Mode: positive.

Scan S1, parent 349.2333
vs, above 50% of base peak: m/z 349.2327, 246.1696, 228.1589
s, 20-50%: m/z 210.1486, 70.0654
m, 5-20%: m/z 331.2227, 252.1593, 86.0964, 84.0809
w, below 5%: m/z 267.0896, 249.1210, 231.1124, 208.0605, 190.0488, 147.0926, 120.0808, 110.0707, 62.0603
Small ions: 86.0964 C5H12N+, 84.0809 C5H10N+, 70.0654 C4H8N+. Commonly read as 84.0809 (lysine or pipecolate immonium), 70.0654 (proline immonium), though other structures fit. Ranked ion formulas (unconfirmed): C16H33N2O6+ (69% of fragment height). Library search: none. tR 2.2 min.

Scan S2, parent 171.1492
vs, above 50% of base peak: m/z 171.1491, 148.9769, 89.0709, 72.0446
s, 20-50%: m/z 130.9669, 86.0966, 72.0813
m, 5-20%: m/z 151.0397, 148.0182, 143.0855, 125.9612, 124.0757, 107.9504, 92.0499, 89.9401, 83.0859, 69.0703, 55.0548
Tentatively 3-Cyclohexyl-1,1-dimethylurea, CN(C)C(=O)NC1CCCCC1 (C9H18N2O, [M+H]+). Confidence 0.58. tR 2.2 min.
Peak formulas, by exact mass: m/z 171.1491 precursor | m/z 92.0499 C6H6N+ loss of C3H13NO | m/z 89.0709 C3H9N2O+ loss of C6H10 | m/z 86.0966 C5H12N+ loss of C4H7NO | m/z 83.0859 C6H11+ loss of C3H8N2O | m/z 72.0813 C4H10N+ loss of C5H9NO | m/z 72.0446 C3H6NO+ loss of C6H13N | m/z 69.0703 C5H9+ | m/z 55.0548 C4H7+
Possible structures for C9H18N2O [M+H]+ (probability): 3-Cyclohexyl-1,1-dimethylurea, CN(C)C(=O)NC1CCCCC1 (0.58) | not listed (0.42)

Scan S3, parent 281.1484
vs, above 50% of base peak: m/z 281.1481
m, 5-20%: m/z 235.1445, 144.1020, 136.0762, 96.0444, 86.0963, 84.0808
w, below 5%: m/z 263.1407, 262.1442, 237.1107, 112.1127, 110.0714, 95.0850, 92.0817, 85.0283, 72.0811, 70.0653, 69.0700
Ion formula probably C14H21N2O4+. A better scan would help confirm this. Confidence 0.73. tR 2.1 min.
Peak formulas, by exact mass: m/z 281.1481 precursor | m/z 235.1445 C13H19N2O2+ loss of CH2O2 | m/z 144.1020 C7H14NO2+ | m/z 136.0762 C8H10NO+ | m/z 112.1127 C7H14N+ | m/z 96.0444 C5H6NO+ | m/z 95.0850 C7H11+ | m/z 86.0963 C5H12N+ | m/z 85.0283 C4H5O2+ | m/z 84.0808 C5H10N+ | m/z 72.0811 C4H10N+ | m/z 70.0653 C4H8N+ | m/z 69.0700 C5H9+

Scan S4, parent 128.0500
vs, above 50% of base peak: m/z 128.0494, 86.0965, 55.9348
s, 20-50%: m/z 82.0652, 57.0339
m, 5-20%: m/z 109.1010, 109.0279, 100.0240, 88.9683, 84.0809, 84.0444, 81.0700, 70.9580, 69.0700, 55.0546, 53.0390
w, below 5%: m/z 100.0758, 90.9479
No formula scored well. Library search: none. tR 2.3 min.

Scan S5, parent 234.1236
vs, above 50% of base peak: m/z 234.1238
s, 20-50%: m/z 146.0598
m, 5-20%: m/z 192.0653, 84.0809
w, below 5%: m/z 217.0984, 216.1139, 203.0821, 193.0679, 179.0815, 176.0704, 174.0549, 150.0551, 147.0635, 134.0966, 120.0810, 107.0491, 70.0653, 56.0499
Ion formula C12H16N3O2+; adduct and structure open. A better scan would help confirm this. Confidence 0.95. tR 2.3 min.
Peak formulas, by exact mass: m/z 234.1238 precursor | m/z 216.1139 C12H14N3O+ loss of H2O | m/z 203.0821 C11H11N2O2+ loss of CH5N | m/z 179.0815 C9H11N2O2+ loss of C3H5N | m/z 176.0704 C10H10NO2+ loss of C2H6N2 | m/z 174.0549 C10H8NO2+ loss of C2H8N2 | m/z 150.0551 C8H8NO2+ loss of C4H8N2 | m/z 146.0598 C9H8NO+ loss of C3H8N2O | m/z 134.0966 C9H12N+ | m/z 120.0810 C8H10N+ | m/z 107.0491 C7H7O+ | m/z 84.0809 C5H10N+ | m/z 70.0653 C4H8N+ | m/z 56.0499 C3H6N+

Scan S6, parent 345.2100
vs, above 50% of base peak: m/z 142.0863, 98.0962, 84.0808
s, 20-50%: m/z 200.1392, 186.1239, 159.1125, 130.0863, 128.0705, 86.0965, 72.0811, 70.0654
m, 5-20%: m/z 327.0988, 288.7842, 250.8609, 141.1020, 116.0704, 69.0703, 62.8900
Small ions: 159.1125 C7H15N2O2+, 142.0863 C7H12NO2+, 141.1020 C7H13N2O+, 130.0863 C6H12NO2+, 128.0705 C6H10NO2+, 116.0704 C5H10NO2+, 98.0962 C6H12N+, 86.0965 C5H12N+, 84.0808 C5H10N+, 72.0811 C4H10N+, 70.0654 C4H8N+, 69.0703 C5H9+. Commonly read as 86.0965 (leucine or isoleucine immonium), 84.0808 (lysine or pipecolate immonium), 70.0654 (proline immonium), though other structures fit. No formula scored well. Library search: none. tR 2.1 min.

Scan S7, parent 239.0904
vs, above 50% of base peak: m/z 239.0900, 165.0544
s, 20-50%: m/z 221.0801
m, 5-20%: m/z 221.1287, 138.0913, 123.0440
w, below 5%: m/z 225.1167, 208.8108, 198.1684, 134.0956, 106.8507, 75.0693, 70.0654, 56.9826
Ion C12H15O5+, likely [M+H]+ of C12H14O5; structure open. A better scan would help confirm this. Confidence 0.72. tR 2.1 min.
Peak formulas, by exact mass: m/z 239.0900 precursor | m/z 221.0801 C12H13O4+ loss of H2O | m/z 165.0544 C9H9O3+ loss of C3H6O2 | m/z 123.0440 C7H7O2+

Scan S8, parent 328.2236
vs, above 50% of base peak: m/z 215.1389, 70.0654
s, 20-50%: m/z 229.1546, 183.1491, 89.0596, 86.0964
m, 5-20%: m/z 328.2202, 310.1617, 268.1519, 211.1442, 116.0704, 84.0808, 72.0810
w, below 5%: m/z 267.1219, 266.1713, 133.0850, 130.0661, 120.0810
Ion C16H30N3O4+, likely [M+H]+ of C16H29N3O4; structure open. Confidence 0.96. tR 2.2 min.
Peak formulas, by exact mass: m/z 328.2202 precursor | m/z 229.1546 C11H21N2O3+ loss of C5H9NO | m/z 215.1389 C10H19N2O3+ | m/z 211.1442 C11H19N2O2+ | m/z 183.1491 C10H19N2O+ | m/z 120.0810 C8H10N+ | m/z 116.0704 C5H10NO2+ | m/z 86.0964 C5H12N+ | m/z 84.0808 C5H10N+ | m/z 72.0810 C4H10N+ | m/z 70.0654 C4H8N+
Possible structures for C16H29N3O4 [M+H]+ (probability): Ile-Pro-Val, CCC(C)C(N)C(=O)N1CCCC1C(=O)NC(C(=O)O)C(C)C (0.13) | not listed (0.87)

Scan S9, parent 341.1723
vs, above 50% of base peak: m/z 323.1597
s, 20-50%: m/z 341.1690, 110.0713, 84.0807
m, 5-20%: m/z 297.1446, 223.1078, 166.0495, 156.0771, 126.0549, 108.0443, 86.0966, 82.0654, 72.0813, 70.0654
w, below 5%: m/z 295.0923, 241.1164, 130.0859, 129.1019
Small ions: 126.0549 C6H8NO2+, 110.0713 C5H8N3+, 108.0443 C6H6NO+, 86.0966 C5H12N+, 84.0807 C5H10N+, 82.0654 C5H8N+, 72.0813 C4H10N+, 70.0654 C4H8N+. Commonly read as 110.0713 (histidine immonium), 86.0966 (leucine or isoleucine immonium), 84.0807 (lysine or pipecolate immonium), though other structures fit. Ranked ion formulas (unconfirmed): C17H21N6O2+ (80% of fragment height). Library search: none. tR 2.1 min.

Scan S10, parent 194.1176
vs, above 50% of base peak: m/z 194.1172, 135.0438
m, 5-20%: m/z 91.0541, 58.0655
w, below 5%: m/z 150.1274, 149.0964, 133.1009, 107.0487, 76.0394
Tentatively (4-carboxyphenyl)methyl-trimethylazanium, C[N+](C)(C)Cc1ccc(C(=O)O)cc1 or a related isomer (C11H16NO2, [M]+). Confidence 0.52. tR 2.2 min.
Peak formulas, by exact mass: m/z 194.1172 precursor | m/z 150.1274 C10H16N+ loss of CO2 | m/z 149.0964 C10H13O+ loss of CH3NO | m/z 135.0438 C8H7O2+ loss of C3H9N | m/z 133.1009 C10H13+ loss of CH3NO2 | m/z 107.0487 C7H7O+ loss of C4H9NO | m/z 91.0541 C7H7+ | m/z 76.0394 C2H6NO2+ | m/z 58.0655 C3H8N+
Possible structures for C11H16NO2 [M]+ (probability): (4-carboxyphenyl)methyl-trimethylazanium, C[N+](C)(C)Cc1ccc(C(=O)O)cc1 (0.48) | (3-carboxyphenyl)methyl-trimethylazanium, C[N+](C)(C)Cc1cccc(C(=O)O)c1 (0.06) | not listed (0.46)

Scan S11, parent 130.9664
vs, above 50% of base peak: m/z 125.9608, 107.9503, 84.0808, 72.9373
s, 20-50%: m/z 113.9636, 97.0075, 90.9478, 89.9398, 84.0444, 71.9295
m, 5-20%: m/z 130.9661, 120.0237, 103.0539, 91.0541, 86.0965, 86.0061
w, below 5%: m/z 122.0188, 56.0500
Reads as inorganic or metal-containing ion. Confidence 0.80. tR 2.2 min.

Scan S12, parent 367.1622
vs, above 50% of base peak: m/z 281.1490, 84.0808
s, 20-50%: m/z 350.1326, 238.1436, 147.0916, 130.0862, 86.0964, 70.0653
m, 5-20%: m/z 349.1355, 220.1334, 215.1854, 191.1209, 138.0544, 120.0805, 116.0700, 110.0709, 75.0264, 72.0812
Ion formula C16H23N4O6+; adduct and structure open. A better scan would help confirm this. Confidence 0.90. tR 2.3 min.
Peak formulas, by exact mass: m/z 281.1490 C14H21N2O4+ loss of C2H2N2O2 | m/z 238.1436 C13H20NO3+ | m/z 220.1334 C13H18NO2+ | m/z 147.0916 C9H11N2+ | m/z 138.0544 C7H8NO2+ | m/z 130.0862 C6H12NO2+ | m/z 120.0805 C8H10N+ | m/z 116.0700 C5H10NO2+ | m/z 110.0709 C5H8N3+ | m/z 86.0964 C5H12N+ | m/z 84.0808 C5H10N+ | m/z 72.0812 C4H10N+ | m/z 70.0653 C4H8N+

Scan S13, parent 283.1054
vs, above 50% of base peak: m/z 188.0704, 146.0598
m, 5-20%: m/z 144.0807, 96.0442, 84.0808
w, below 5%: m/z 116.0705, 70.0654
Small ions: 144.0807 C10H10N+, 96.0442 C5H6NO+, 84.0808 C5H10N+. No formula scored well. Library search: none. tR 2.3 min.

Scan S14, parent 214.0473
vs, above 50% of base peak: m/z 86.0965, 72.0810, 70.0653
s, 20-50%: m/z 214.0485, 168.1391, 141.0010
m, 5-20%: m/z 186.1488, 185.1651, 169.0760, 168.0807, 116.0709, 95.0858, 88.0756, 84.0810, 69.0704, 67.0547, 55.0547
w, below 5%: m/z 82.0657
Ion formula probably C10H9NNaO3+. This ion alone may not settle the call. Some main peaks are unassigned, so the spectrum may be mixed. tR 2.3 min.

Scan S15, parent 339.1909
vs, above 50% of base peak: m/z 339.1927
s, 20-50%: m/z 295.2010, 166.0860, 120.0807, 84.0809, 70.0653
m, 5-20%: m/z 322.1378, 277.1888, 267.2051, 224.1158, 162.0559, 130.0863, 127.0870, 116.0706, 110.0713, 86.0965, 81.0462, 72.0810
Ion formula probably C17H27N2O5+. This ion alone may not settle the call. Confidence 0.52. tR 2.3 min.
Peak formulas, by exact mass: m/z 339.1927 precursor | m/z 295.2010 C16H27N2O3+ loss of CO2 | m/z 224.1158 C11H16N2O3+• | m/z 166.0860 C9H12NO2+ | m/z 130.0863 C6H12NO2+ | m/z 127.0870 C6H11N2O+ | m/z 120.0807 C8H10N+ | m/z 116.0706 C5H10NO2+ | m/z 86.0965 C5H12N+ | m/z 84.0809 C5H10N+ | m/z 72.0810 C4H10N+ | m/z 70.0653 C4H8N+

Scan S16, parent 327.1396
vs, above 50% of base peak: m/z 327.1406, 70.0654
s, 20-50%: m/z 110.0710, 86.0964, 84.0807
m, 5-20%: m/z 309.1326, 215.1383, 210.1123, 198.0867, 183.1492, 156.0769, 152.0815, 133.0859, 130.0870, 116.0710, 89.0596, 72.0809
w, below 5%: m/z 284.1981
Small ions: 152.0815 C7H10N3O+, 133.0859 C6H13O3+, 116.0710 C5H10NO2+, 110.0710 C5H8N3+, 89.0596 C4H9O2+, 86.0964 C5H12N+, 84.0807 C5H10N+, 72.0809 C4H10N+, 70.0654 C4H8N+. Commonly read as 133.0859 (polyethylene glycol unit), 110.0710 (histidine immonium), 89.0596 (polyethylene glycol unit), though other structures fit. Ranked ion formulas (unconfirmed): C12H19N6O5+ (84% of fragment height). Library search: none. tR 2.2 min.

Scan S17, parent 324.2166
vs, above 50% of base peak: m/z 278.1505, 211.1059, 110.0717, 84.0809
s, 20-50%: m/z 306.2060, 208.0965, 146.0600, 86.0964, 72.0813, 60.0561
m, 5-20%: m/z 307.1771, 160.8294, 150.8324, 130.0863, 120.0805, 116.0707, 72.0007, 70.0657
Neutral losses: H2O to 306.2060. Small ions: 130.0863 C6H12NO2+, 120.0805 C8H10N+, 116.0707 C5H10NO2+, 86.0964 C5H12N+, 84.0809 C5H10N+, 72.0813 C4H10N+, 70.0657 C4H8N+. Commonly read as 120.0805 (phenylalanine immonium), 86.0964 (leucine or isoleucine immonium), 84.0809 (lysine or pipecolate immonium), though other structures fit. No formula scored well. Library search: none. tR 2.1 min.

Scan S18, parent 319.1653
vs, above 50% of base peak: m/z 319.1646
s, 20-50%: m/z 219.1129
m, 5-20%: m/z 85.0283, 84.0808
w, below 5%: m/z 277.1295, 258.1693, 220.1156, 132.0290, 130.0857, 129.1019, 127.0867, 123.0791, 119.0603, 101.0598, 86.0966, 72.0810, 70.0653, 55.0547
Ion formula probably C17H23N2O4+. A better scan would help confirm this. Confidence 0.69. tR 2.3 min.
Peak formulas, by exact mass: m/z 319.1646 precursor | m/z 277.1295 C15H19NO4+• | m/z 219.1129 C12H15N2O2+ | m/z 132.0290 C4H6NO4+ | m/z 130.0857 C6H12NO2+ | m/z 129.1019 C6H13N2O+ | m/z 127.0867 C6H11N2O+ | m/z 119.0603 C7H7N2+ | m/z 101.0598 C5H9O2+ | m/z 86.0966 C5H12N+ | m/z 85.0283 C4H5O2+ | m/z 84.0808 C5H10N+ | m/z 72.0810 C4H10N+ | m/z 70.0653 C4H8N+ | m/z 55.0547 C4H7+

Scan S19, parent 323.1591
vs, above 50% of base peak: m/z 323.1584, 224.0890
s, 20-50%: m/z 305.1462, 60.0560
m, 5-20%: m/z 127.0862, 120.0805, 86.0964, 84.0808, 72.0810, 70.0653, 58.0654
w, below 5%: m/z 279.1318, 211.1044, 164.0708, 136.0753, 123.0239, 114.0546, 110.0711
Ion formula probably C14H24N2NaO5+. Confidence 0.67. tR 2.2 min.
Peak formulas, by exact mass: m/z 323.1584 precursor | m/z 305.1462 C14H22N2NaO4+ loss of H2O | m/z 279.1318 C12H20N2NaO4+ loss of C2H4O | m/z 224.0890 C9H15NNaO4+ loss of C5H9NO | m/z 211.1044 C8H16N2NaO3+ | m/z 164.0708 C9H10NO2+ | m/z 136.0753 C8H10NO+ | m/z 127.0862 C6H11N2O+ | m/z 120.0805 C8H10N+ | m/z 114.0546 C5H8NO2+ | m/z 86.0964 C5H12N+ | m/z 84.0808 C5H10N+ | m/z 72.0810 C4H10N+ | m/z 70.0653 C4H8N+ | m/z 58.0654 C3H8N+

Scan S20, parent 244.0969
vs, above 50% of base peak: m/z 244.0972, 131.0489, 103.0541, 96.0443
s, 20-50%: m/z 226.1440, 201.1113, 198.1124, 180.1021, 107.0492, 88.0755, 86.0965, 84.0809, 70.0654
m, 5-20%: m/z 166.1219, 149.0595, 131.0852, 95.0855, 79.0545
Ion formula probably C14H14NO3+. A better scan would help confirm this. Confidence 0.83. tR 2.2 min.
Peak formulas, by exact mass: m/z 244.0972 precursor | m/z 149.0595 C9H9O2+ loss of C5H5NO | m/z 131.0852 C10H11+ | m/z 131.0489 C9H7O+ | m/z 107.0492 C7H7O+ | m/z 103.0541 C8H7+ | m/z 96.0443 C5H6NO+ | m/z 79.0545 C6H7+ | m/z 70.0654 C4H8N+
Possible structures for C14H14NO3 [M]+ (probability): 2-(3-hydroxypyridin-1-ium-1-yl)-3-phenylpropanoate, O=C(O)C(Cc1ccccc1)[n+]1cccc(O)c1 (0.30) | not listed (0.70)

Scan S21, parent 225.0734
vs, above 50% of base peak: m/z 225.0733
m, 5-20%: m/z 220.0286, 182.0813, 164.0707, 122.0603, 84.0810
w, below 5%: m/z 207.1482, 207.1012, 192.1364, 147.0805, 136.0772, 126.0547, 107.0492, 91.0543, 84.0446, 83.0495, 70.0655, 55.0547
Small ions: 122.0603 C7H8NO+, 84.0446 C4H6NO+, 83.0495 C5H7O+, 70.0655 C4H8N+, 55.0547 C4H7+. Commonly read as 84.0446 (glutamate or glutamine fragment), though other structures fit. No formula scored well. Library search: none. tR 2.3 min.

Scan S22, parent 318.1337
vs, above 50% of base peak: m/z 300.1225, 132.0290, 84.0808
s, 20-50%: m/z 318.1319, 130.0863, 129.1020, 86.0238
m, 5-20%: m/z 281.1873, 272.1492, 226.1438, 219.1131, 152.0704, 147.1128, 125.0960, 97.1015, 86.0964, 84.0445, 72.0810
Ion formula probably C17H20NO5+. A better scan would help confirm this. Confidence 0.70. tR 2.2 min.
Peak formulas, by exact mass: m/z 318.1319 precursor | m/z 300.1225 C17H18NO4+ loss of H2O | m/z 152.0704 C8H10NO2+ | m/z 132.0290 C4H6NO4+ | m/z 130.0863 C6H12NO2+ | m/z 125.0960 C8H13O+ | m/z 97.1015 C7H13+ | m/z 86.0964 C5H12N+ | m/z 86.0238 C3H4NO2+ | m/z 84.0808 C5H10N+ | m/z 84.0445 C4H6NO+ | m/z 72.0810 C4H10N+

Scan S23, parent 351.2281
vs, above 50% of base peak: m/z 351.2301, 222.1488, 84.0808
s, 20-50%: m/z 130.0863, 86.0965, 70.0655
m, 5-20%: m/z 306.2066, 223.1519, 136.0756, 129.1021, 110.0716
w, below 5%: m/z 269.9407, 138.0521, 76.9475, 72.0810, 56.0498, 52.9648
Ranked ion formulas (unconfirmed): C19H31N2O4+ (78% of fragment height). The first would be C19H30N2O4 as [M+H]+. Under C19H31N2O4+: fragments: 306.2066 C18H28NO3+, 222.1488 C13H20NO2+, 136.0756 C8H10NO+, 130.0863 C6H12NO2+, 129.1021 C6H13N2O+, 86.0965 C5H12N+, 84.0808 C5H10N+, 72.0810 C4H10N+, 70.0655 C4H8N+. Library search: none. tR 2.2 min.

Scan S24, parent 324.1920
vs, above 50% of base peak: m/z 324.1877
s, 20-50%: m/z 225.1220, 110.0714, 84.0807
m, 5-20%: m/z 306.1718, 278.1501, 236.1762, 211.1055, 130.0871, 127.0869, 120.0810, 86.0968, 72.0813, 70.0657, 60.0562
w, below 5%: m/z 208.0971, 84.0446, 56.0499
Neutral losses: C2H6O to 278.1501. Small ions: 127.0869 C6H11N2O+, 120.0810 C8H10N+, 110.0714 C5H8N3+, 86.0968 C5H12N+, 84.0807 C5H10N+, 84.0446 C4H6NO+, 72.0813 C4H10N+, 70.0657 C4H8N+, 56.0499 C3H6N+. Commonly read as 120.0810 (phenylalanine immonium), 110.0714 (histidine immonium), 86.0968 (leucine or isoleucine immonium), though other structures fit. No formula scored well. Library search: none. tR 2.2 min.

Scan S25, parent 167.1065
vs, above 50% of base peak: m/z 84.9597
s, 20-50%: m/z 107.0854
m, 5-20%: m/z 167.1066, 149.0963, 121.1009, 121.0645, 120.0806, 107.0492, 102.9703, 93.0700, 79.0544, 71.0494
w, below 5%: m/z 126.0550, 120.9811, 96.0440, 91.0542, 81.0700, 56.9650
Neutral losses: H2O to 149.0963, C2H4O2 to 107.0854. Small ions: 149.0963 C10H13O+, 121.1009 C9H13+, 121.0645 C8H9O+, 120.0806 C8H10N+, 107.0854 C8H11+, 107.0492 C7H7O+, 93.0700 C7H9+, 79.0544 C6H7+, 71.0494 C4H7O+. Commonly read as 120.0806 (phenylalanine immonium), though other structures fit. No formula scored well. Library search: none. tR 2.1 min.

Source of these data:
Sample origin: Mus musculus
MS platform: Q Exactive
Treatment: BBS (control)
Strain: C57BL/6N
Time: necropsy
Material: stool
Method: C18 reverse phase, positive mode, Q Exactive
Latitude and longitude as deposited: 42.06 N, 87.67 W
Sleep: sleep deprivation
Extract: methanol-water (1:1)
Dataset: ONR Primary - Stool
